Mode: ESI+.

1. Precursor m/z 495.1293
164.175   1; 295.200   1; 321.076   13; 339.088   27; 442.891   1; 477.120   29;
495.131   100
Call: Formula: undetermined. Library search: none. tR 10.5 min.

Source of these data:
Organism: Rhodospirillales_bacterium
Acquired on: Q Exactive
Preparation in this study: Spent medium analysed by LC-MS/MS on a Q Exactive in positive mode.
Run details: strain: URHD0017; treatment: bacterial isolate incubation in plant exudates; method: Q Exactive, positive mode, LC-MS/MS; material: spent medium
Project: Avena isolates exudates uptake
Keywords: Avena, isolates, exudates, uptake
Repository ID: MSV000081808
